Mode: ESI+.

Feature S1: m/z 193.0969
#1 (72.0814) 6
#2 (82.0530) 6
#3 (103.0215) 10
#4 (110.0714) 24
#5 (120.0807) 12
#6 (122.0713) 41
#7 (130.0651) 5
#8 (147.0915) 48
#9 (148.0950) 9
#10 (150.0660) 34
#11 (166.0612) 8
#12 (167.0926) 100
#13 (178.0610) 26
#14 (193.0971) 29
Best ion formula, uncertain: C10H13N2O2+. This scan alone may not settle the call. Observed at 5.2 min. Energy setting: 30.

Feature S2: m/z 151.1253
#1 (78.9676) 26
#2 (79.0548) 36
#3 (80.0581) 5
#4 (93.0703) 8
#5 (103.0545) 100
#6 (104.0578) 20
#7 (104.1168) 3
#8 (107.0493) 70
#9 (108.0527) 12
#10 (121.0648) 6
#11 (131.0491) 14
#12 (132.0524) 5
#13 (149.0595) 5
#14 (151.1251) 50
Low-mass fragments fit 93.0703 C7H9+, 79.0548 C6H7+. Observed at 5.2 min. Energy setting: 30.

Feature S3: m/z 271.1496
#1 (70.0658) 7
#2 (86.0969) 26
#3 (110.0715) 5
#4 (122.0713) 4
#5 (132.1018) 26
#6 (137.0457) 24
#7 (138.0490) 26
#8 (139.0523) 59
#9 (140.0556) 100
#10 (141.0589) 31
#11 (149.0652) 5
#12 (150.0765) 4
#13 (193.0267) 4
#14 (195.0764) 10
Low-mass fragments fit 137.0457 C5H5N4O+, 132.1018 C6H14NO2+, 86.0969 C5H12N+, 70.0658 C4H8N+. Possible markers: 86.0969 (leucine or isoleucine immonium). Observed at 5.2 min. Energy setting: 30.

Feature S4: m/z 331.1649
#1 (70.0658) 33 <C4H8N+>
#2 (72.0814) 35 <C4H10N+>
#3 (84.0813) 10 <C5H10N+>
#4 (86.0969) 11 <C5H12N+>
#5 (116.0707) 100 <C5H10NO2+>
#6 (118.0863) 22 <C5H12NO2+>
#7 (120.0808) 80 <C8H10N+>
#8 (166.0860) 51 <C9H12NO2+ (loss of C9H11NO2)>
#9 (186.1235) 45
#10 (187.1075) 31 <C8H15N2O3+ (loss of C10H8O)>
#11 (193.0969) 9 <C10H13N2O2+ (loss of C8H10O2)>
#12 (195.0873) 13
#13 (209.1281) 21 <C11H17N2O2+ (loss of C7H6O2)>
#14 (285.0322) 13
Best ion formula, uncertain: C18H23N2O4+. Observed at 5.2 min. Energy setting: 30.

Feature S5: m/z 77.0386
#1 (50.0160) 13 <C4H2+•>
#2 (51.0238) 100 <C4H3+ (loss of C2H2)>
#3 (52.0272) 5
#4 (53.0394) 41
#5 (58.0659) 11
#6 (58.9957) 3
#7 (59.0604) 4
#8 (59.0685) 29
#9 (60.0444) 3
#10 (60.0682) 4
#11 (61.0114) 10
#12 (73.3575) 2
#13 (75.1004) 15
#14 (77.0392) 56 <C6H5+ (precursor)>
Best ion formula, uncertain: C6H5+. The call may need more than this one scan. Observed at 5.2 min. Energy setting: 30.
Possible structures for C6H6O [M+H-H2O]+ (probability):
  Phenol, Oc1ccccc1 (0.42)
  none of these (0.58)

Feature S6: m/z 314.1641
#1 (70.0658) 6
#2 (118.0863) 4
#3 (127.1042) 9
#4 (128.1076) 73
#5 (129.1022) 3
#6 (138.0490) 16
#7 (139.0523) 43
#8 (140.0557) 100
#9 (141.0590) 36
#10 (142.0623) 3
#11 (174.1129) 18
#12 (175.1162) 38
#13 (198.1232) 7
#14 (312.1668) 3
Low-mass fragments fit 128.1076 C7H14NO+, 70.0658 C4H8N+. Observed at 5.2 min. Energy setting: 30.

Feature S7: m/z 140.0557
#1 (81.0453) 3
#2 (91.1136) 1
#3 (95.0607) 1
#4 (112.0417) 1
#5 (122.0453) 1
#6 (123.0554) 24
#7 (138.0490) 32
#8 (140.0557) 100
No confident match or formula. Observed at 5.2 min. Energy setting: 30.

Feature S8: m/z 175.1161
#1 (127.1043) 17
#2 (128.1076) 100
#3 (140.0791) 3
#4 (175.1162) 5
Best ion formula, uncertain: C8H16NO3+. What was isolated is the M+1 isotope of that ion. Observed at 5.2 min. Energy setting: 30.

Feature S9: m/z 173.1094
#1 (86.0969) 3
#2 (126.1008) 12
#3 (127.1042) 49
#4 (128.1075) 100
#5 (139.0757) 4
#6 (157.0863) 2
Losses from the precursor: CH2O2 to 127.1042. Observed at 5.2 min. Energy setting: 30.

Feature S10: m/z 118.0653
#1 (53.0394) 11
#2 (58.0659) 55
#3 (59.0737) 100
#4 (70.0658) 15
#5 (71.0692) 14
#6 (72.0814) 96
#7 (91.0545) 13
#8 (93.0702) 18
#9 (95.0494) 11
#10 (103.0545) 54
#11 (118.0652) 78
Composition C8H8N+; not identified further. This scan alone may not settle the call. The spectrum may be mixed. Observed at 5.3 min. Energy setting: 30.

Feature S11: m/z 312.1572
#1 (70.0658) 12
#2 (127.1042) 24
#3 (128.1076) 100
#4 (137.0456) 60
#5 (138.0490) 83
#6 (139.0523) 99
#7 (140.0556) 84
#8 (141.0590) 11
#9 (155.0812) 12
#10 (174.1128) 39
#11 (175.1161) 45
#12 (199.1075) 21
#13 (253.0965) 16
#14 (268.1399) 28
Low-mass fragments fit 174.1128 C8H16NO3+, 137.0456 C5H5N4O+, 128.1076 C7H14NO+, 70.0658 C4H8N+. Observed at 5.3 min. Energy setting: 30.

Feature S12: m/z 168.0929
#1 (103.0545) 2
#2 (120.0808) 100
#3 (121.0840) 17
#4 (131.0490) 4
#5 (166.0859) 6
[M+H]+ of C9H11NO2, probably Phenylalanine, NC(Cc1ccccc1)C(=O)O. What was isolated is the M+2 isotope of that ion. Observed at 5.3 min. Energy setting: 30.

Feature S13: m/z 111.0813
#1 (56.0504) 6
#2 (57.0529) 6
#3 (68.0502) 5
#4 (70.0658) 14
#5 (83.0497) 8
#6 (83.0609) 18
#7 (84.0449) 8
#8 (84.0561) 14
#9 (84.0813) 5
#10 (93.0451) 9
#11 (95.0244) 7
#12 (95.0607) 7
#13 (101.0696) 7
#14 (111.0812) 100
Losses from the precursor: C2H4 to 83.0497. Low-mass fragments fit 95.0607 C5H7N2+, 83.0609 C4H7N2+, 83.0497 C5H7O+, 70.0658 C4H8N+. Possible markers: 70.0658 (proline immonium). Observed at 5.4 min. Energy setting: 30.

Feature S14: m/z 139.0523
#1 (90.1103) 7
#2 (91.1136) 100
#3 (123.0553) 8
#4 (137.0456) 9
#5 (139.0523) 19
Unknown. Observed at 5.4 min. Energy setting: 30.

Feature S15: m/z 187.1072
#1 (70.0658) 22 <C4H8N+ (loss of C4H7NO3)>
#2 (72.0815) 8 <C4H10N+ (loss of C4H5NO3)>
#3 (84.0449) 14 <C4H6NO+ (loss of C4H9NO2)>
#4 (84.0813) 8 <C5H10N+ (loss of C3H5NO3)>
#5 (113.0711) 8 <C5H9N2O+ (loss of C3H6O2)>
#6 (116.0707) 100 <C5H10NO2+ (loss of C3H5NO)>
#7 (141.0656) 16 <C6H9N2O2+ (loss of C2H6O)>
#8 (141.1020) 19 <C7H13N2O+ (loss of CH2O2)>
#9 (142.0861) 9 <C7H12NO2+ (loss of CH3NO)>
#10 (146.0598) 9
#11 (169.0605) 71
#12 (169.0968) 10 <C8H13N2O2+ (loss of H2O)>
#13 (185.1071) 14
#14 (187.1073) 61 <C8H15N2O3+ (precursor)>
C8H15N2O3+; most likely C8H14N2O3 as [M+H]+. No structure assigned. Likely class: Carboxylic acids and derivatives. Observed at 5.5 min. Energy setting: 30.

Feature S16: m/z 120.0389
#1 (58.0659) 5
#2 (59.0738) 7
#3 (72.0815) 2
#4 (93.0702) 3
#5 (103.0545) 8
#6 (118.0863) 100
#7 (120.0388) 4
No confident match or formula. The spectrum may be mixed. Observed at 5.5 min. Energy setting: 30.

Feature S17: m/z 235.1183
#1 (70.0658) 3
#2 (110.0714) 3
#3 (118.0863) 100 <C5H12NO2+ (loss of C6H3N3)>
#4 (119.0896) 6
#5 (171.0761) 6
#6 (212.0337) 3
#7 (235.1184) 27 <C11H15N4O2+ (precursor)>
Best ion formula, uncertain: C11H15N4O2+. This ion alone may not settle the call. Observed at 5.5 min. Energy setting: 30.

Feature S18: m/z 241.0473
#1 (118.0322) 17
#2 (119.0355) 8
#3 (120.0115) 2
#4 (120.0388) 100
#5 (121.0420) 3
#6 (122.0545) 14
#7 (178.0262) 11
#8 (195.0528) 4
Best ion formula, uncertain: C7H15N2O3S2+. What was isolated is the M+2 isotope of that ion. The spectrum may be mixed. Observed at 5.5 min. Energy setting: 30.

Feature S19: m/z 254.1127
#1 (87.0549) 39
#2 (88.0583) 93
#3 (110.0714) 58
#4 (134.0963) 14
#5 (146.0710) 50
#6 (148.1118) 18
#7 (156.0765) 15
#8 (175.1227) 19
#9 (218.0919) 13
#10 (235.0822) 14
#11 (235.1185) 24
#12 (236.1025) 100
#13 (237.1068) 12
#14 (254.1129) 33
Losses from the precursor: H2O to 236.1025, 2 H2O to 218.0919. Low-mass fragments fit 156.0765 C6H10N3O2+, 146.0710 C8H8N3+, 110.0714 C5H8N3+, 87.0549 C3H7N2O+. Possible markers: 110.0714 (histidine immonium). Observed at 5.5 min. Energy setting: 30.

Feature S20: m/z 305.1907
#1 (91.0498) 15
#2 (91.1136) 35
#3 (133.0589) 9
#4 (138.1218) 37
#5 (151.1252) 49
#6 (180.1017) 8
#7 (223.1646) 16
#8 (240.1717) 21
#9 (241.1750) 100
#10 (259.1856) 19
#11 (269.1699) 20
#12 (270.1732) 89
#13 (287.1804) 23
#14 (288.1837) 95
Losses from the precursor: H2O to 287.1804, 2 H2O to 269.1699, CH2O2 to 259.1856, CH2O2 + H2O to 241.1750. Observed at 5.5 min. Energy setting: 30.

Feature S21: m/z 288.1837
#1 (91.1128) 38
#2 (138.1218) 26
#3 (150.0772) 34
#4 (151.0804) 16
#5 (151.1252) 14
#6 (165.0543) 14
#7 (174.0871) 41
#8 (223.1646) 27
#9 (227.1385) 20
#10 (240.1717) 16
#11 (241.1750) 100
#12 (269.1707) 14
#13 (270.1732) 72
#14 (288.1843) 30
Losses from the precursor: H2O to 270.1732. Low-mass fragments fit 150.0772 C6H8N5+. Observed at 5.6 min. Energy setting: 30.

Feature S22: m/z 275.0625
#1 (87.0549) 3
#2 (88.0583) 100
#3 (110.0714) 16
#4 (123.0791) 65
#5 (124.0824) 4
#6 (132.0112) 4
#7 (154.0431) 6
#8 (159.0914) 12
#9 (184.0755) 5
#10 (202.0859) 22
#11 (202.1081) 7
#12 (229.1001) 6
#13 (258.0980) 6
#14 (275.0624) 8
Best ion formula, uncertain: C9H15N4O2S2+. Much of the strong signal is not assigned to this ion. The spectrum may be mixed. Observed at 5.6 min. Energy setting: 30.

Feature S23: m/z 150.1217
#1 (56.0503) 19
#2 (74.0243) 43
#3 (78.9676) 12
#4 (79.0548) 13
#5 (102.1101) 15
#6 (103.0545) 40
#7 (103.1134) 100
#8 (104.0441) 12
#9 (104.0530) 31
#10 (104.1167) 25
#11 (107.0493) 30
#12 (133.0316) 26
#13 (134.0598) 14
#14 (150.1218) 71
Unassigned. Observed at 5.6 min. Energy setting: 30.

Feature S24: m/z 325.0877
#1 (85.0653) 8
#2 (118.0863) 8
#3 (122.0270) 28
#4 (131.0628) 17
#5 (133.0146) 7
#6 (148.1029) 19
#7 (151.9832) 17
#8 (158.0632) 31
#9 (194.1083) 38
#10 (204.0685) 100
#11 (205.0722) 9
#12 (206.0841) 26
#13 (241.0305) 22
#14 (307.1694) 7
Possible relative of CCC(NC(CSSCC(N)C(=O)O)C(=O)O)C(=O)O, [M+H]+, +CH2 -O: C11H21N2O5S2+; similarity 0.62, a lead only. Ranked ion formulas (unconfirmed): C11H21N2O5S2+ 0.48. Low-mass fragments fit 118.0863 C5H12NO2+, 85.0653 C5H9O+. Observed at 5.7 min. Energy setting: 30.

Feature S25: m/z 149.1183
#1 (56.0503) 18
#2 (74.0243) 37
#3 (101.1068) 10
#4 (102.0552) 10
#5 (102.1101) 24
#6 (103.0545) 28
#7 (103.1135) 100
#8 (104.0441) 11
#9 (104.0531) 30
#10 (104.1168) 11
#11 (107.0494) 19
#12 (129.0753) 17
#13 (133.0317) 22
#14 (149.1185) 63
Losses from the precursor: CH2O2 to 103.1135. Observed at 5.7 min. Energy setting: 30.

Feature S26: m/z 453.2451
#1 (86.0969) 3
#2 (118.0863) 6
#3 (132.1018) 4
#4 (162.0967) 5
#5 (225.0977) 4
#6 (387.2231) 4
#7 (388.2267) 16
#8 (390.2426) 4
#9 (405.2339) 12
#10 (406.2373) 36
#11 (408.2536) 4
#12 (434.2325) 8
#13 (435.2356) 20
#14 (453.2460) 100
Losses from the precursor: H2O to 435.2356. Low-mass fragments fit 132.1018 C6H14NO2+, 118.0863 C5H12NO2+, 86.0969 C5H12N+. Observed at 5.8 min. Energy setting: 30.

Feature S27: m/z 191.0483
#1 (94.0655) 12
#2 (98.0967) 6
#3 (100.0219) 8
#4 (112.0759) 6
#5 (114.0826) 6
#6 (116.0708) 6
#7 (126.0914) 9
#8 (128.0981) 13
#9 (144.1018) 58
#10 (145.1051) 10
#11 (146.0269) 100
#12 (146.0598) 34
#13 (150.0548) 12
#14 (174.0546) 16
C6H11N2O3S+; most likely C6H10N2O3S as [M+H]+. No structure assigned. Much of the strong signal is not assigned to this ion. Observed at 5.9 min. Energy setting: 30.

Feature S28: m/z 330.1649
#1 (70.0658) 23 <C4H8N+>
#2 (72.0815) 20 <C4H10N+>
#3 (86.0969) 5 <C5H12N+>
#4 (116.0707) 100 <C5H10NO2+>
#5 (117.0741) 6
#6 (118.0863) 56 <C5H12NO2+>
#7 (133.0607) 7 <C4H9N2O3+ (loss of C10H15NO3)>
#8 (187.1074) 40 <C8H15N2O3+ (loss of C6H9NO3)>
#9 (197.0919) 14 <C9H13N2O3+ (loss of C5H11NO3)>
#10 (208.0820) 13 <C7H14NO6+ (loss of C7H10N2)>
#11 (209.0854) 11
#12 (217.1292) 10
#13 (240.1337) 5 <C11H18N3O3+ (loss of C3H6O3)>
#14 (241.0306) 5
Tentatively Asp-Val-Pro, CC(C)C(NC(=O)C(N)CC(=O)O)C(=O)N1CCCC1C(=O)O or a related isomer (C14H23N3O6, [M+H]+). Observed at 5.9 min. Energy setting: 30.
Possible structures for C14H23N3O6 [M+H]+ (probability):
  Asp-Val-Pro, CC(C)C(NC(=O)C(N)CC(=O)O)C(=O)N1CCCC1C(=O)O (0.36)
  none of these (0.64)

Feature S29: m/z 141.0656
#1 (81.0452) 14 <C4H5N2+ (loss of C2H4O2)>
#2 (95.0607) 7 <C5H7N2+ (loss of CH2O2)>
#3 (123.0553) 100 <C6H7N2O+ (loss of H2O)>
#4 (124.0586) 7
#5 (141.0656) 27 <C6H9N2O2+ (precursor)>
Tentatively imidazole propionate, O=C(O)CCc1c[nH]cn1 (C6H8N2O2, [M+H]+). Likely class: Azoles. Observed at 6.0 min. Energy setting: 30.
Possible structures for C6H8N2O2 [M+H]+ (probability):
  imidazole propionate, O=C(O)CCc1c[nH]cn1 (0.53)
  2-(1,2-dihydropyrazin-2-yl)acetic acid, O=C(O)CC1C=NC=CN1 (0.05)
  none of these (0.42)

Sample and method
Organism: Mus musculus gut microbiota
Acquired on: Thermo Q Exactive Orbitrap
Study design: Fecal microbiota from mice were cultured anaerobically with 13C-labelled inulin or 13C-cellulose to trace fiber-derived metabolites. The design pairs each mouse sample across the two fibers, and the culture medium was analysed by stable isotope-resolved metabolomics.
Run details: dose: 4 g/L; material: culture medium of fecal microbiota; method: HILIC positive mode; treatment: 13C-inulin; time: 24 h
Dataset: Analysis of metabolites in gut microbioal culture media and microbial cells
